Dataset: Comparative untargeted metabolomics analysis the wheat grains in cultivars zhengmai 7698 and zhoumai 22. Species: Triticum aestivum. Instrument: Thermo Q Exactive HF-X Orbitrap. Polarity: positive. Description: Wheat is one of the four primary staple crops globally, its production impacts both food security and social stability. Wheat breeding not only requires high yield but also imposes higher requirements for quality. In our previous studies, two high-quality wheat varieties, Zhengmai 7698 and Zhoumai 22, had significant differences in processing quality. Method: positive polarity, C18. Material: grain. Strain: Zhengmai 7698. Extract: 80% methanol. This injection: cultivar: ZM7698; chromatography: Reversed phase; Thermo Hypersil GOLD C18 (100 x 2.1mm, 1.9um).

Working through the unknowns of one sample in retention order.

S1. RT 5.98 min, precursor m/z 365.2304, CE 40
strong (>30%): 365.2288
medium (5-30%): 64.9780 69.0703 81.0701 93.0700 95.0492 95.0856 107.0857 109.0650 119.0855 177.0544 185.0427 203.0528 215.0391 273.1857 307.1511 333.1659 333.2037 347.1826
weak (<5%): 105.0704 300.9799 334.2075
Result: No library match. No confident formula. Low-mass fragments fit 119.0855 C9H11+, 109.0650 C7H9O+, 107.0857 C8H11+, 105.0704 C8H9+, 95.0856 C7H11+, 95.0492 C6H7O+, 93.0700 C7H9+, 81.0701 C6H9+, 69.0703 C5H9+. The spectrum may be mixed.

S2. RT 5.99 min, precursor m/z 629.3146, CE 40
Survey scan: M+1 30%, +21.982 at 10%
strong (>30%): 289.0531 [C9H14NaO9+] 629.3140 [precursor]
medium (5-30%): 214.2194 245.0638 [C8H14NaO7+] 363.2513 [C20H36NaO4+] 381.2618 [C20H38NaO5+] 585.3249 [C28H50NaO11+ (CO2 lost)]
weak (<5%): 69.9207 69.9254 143.8327 185.0417 203.0533 [C6H12NaO6+] 214.1933 227.0538 [C8H12NaO6+] 234.1552 271.0426 290.0557 300.9466 345.2374 382.2648 543.3151 [C26H48NaO10+ (C3H2O3 lost)] 611.3069 [C29H48NaO12+ (H2O lost)]
Result: Ion C29H50NaO13+, likely [M+Na]+ of C29H50O13; structure open.

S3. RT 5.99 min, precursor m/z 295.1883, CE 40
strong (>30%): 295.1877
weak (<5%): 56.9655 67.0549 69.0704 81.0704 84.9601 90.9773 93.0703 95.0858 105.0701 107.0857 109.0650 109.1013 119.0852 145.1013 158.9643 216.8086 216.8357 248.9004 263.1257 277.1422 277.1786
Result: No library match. No confident formula. Low-mass fragments fit 119.0852 C9H11+, 109.1013 C8H13+, 95.0858 C7H11+, 93.0703 C7H9+, 81.0704 C6H9+, 69.0704 C5H9+, 67.0549 C5H7+. The spectrum may be mixed.

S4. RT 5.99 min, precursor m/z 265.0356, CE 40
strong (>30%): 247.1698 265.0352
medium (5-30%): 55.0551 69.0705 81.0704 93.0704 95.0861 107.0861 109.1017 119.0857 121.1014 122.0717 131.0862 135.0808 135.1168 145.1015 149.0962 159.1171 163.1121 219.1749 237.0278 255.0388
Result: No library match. No confident formula. Low-mass fragments fit 55.0551 C4H7+. The spectrum may be mixed.

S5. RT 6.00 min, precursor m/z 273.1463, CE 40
strong (>30%): 273.1457 [precursor]
medium (5-30%): 69.0704 [C5H9+] 81.0706 [C6H9+] 90.9770 93.0704 [C7H9+] 95.0860 [C7H11+] 105.0702 [C8H9+] 107.0857 [C8H11+] 109.1016 [C8H13+] 119.0858 [C9H11+] 121.1009 [C9H13+] 131.0853 [C10H11+] 135.1166 [C10H15+] 145.1013 [C11H13+] 259.0859
weak (<5%): 55.0548 [C4H7+] 91.0546 [C7H7+] 133.1011 [C10H13+] 147.1168 [C11H15+] 163.1480 [C12H19+] 217.7615 241.0762
Result: Ion C15H22NaO3+, likely [M+Na]+ of C15H22O3; structure open. The spectrum may be mixed.

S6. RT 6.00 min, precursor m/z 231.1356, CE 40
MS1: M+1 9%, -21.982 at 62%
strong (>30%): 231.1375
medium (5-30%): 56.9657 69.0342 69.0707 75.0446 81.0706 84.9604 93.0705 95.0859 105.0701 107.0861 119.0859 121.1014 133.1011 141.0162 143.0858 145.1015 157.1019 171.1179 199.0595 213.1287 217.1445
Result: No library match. No confident formula. Low-mass fragments fit 157.1019 C12H13+, 133.1011 C10H13+, 121.1014 C9H13+, 119.0859 C9H11+, 107.0861 C8H11+, 105.0701 C8H9+, 95.0859 C7H11+, 93.0705 C7H9+, 81.0706 C6H9+, 75.0446 C3H7O2+, 69.0707 C5H9+, 69.0342 C4H5O+.

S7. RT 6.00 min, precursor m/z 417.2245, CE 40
strong (>30%): 167.0704 [C9H11O3+] 417.2223 [precursor]
medium (5-30%): 62.9825 64.9781 72.0814 95.0860 [C7H11+] 107.0495 [C7H7O+] 145.0648 [C10H9O+] 173.0600 [C11H9O2+] 181.0497 [C9H9O4+] 215.8343 300.9641 387.1451 399.2616
weak (<5%): 79.0548 [C6H7+] 93.0703 [C7H9+] 117.0697 [C9H9+] 123.0436 [C7H7O2+] 191.0706 [C11H11O3+] 233.0817 [C13H13O4+] 399.2129 399.3215
Result: Best ion formula, uncertain: C22H34NaO6+. The call may need more than this one scan. The spectrum may be mixed.
Chance of each structure for C22H34O6 [M+Na]+: CCCCCCCCCCOC(=O)c1ccccc1C(=O)OCCOCCO, p=0.37; other, p=0.63

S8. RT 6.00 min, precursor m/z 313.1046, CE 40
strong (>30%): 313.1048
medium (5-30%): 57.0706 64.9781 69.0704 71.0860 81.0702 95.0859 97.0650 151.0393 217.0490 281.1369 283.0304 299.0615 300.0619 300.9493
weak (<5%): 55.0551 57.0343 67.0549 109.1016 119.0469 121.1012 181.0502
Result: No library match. No confident formula. Low-mass fragments fit 121.1012 C9H13+, 109.1016 C8H13+, 97.0650 C6H9O+, 95.0859 C7H11+, 81.0702 C6H9+, 71.0860 C5H11+, 69.0704 C5H9+, 67.0549 C5H7+, 57.0706 C4H9+, 57.0343 C3H5O+, 55.0551 C4H7+. The spectrum may be mixed.

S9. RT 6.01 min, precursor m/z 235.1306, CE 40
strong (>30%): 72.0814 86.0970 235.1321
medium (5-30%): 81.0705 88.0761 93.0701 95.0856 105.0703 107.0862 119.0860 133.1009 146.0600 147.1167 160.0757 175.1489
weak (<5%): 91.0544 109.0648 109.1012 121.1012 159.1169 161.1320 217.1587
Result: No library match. No confident formula. Low-mass fragments fit 133.1009 C10H13+, 121.1012 C9H13+, 109.1012 C8H13+, 107.0862 C8H11+, 95.0856 C7H11+, 93.0701 C7H9+, 88.0761 C4H10NO+, 86.0970 C5H12N+, 81.0705 C6H9+, 72.0814 C4H10N+. Commonly read as 86.0970 (leucine or isoleucine immonium), though other structures fit. The spectrum may be mixed.

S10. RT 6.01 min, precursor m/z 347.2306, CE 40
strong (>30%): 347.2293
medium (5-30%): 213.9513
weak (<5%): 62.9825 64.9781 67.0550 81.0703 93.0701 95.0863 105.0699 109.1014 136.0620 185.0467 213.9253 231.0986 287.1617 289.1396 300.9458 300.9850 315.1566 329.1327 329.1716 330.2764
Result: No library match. No confident formula. Low-mass fragments fit 136.0620 C5H6N5+, 109.1014 C8H13+, 105.0699 C8H9+, 95.0863 C7H11+, 93.0701 C7H9+, 81.0703 C6H9+, 67.0550 C5H7+. The spectrum may be mixed.

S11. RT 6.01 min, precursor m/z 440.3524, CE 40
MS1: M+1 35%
strong (>30%): 440.3561 [precursor]
medium (5-30%): 258.1856 [C17H24NO+]
weak (<5%): 55.0551 [C4H7+] 58.9613 64.9781 67.0551 [C5H7+] 69.0707 [C5H9+] 81.0708 [C6H9+] 93.0706 [C7H9+] 95.0864 [C7H11+] 105.0704 [C8H9+] 107.0863 [C8H11+] 109.1018 [C8H13+] 121.1014 [C9H13+] 159.1169 [C12H15+] 230.1549 [C15H20NO+] 270.1870 [C18H24NO+] 300.9724 396.2448 409.2227 422.2307 422.3436 [C29H44NO+ (H2O lost)]
Result: Best ion formula, uncertain: C29H46NO2+.

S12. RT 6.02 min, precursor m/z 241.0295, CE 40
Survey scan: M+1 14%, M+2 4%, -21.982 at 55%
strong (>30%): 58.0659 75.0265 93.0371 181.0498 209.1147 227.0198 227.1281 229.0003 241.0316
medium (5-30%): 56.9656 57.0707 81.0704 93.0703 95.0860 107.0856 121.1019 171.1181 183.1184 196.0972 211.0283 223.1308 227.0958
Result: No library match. No confident formula. Low-mass fragments fit 93.0703 C7H9+.

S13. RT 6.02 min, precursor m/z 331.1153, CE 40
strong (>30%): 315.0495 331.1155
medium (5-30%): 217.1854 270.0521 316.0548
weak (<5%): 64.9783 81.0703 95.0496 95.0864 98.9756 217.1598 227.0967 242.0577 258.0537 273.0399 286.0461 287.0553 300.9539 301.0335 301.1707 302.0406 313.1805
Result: Best ion formula, uncertain: C16H20NaO6+. The spectrum may be mixed.

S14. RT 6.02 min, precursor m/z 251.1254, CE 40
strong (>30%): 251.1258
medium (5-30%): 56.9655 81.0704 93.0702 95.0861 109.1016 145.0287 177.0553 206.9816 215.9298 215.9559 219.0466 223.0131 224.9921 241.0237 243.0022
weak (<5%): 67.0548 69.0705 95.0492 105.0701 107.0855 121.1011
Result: Ion C12H20NaO4+, likely [M+Na]+ of C12H20O4; structure open. The spectrum may be mixed.

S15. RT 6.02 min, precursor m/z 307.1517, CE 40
strong (>30%): 81.0704 [C6H9+] 95.0860 [C7H11+] 307.1514 [precursor]
medium (5-30%): 55.0550 [C4H7+] 67.0549 [C5H7+] 69.0706 [C5H9+] 83.0497 [C5H7O+] 83.0862 [C6H11+] 93.0703 [C7H9+] 95.0496 [C6H7O+] 107.0859 [C8H11+] 109.1015 [C8H13+] 111.0806 [C7H11O+] 119.0857 [C9H11+] 121.1012 [C9H13+] 123.1170 [C9H15+] 135.1168 [C10H15+] 137.1325 [C10H17+] 149.1326 [C11H17+] 215.9031 289.1797 289.2534
Result: Ion C15H24NaO5+, likely [M+Na]+ of C15H24O5; structure open. The spectrum may be mixed.
Chance of each structure for C15H24O5 [M+Na]+: Dihydroartemisinin, CC1CCC2C(C)C(O)OC3OC4(C)CCC1C32OO4, p=0.08; CC1CCC2C(C)C(O)OC3OCC4(C)CC1C32OO4, p=0.03; other, p=0.89
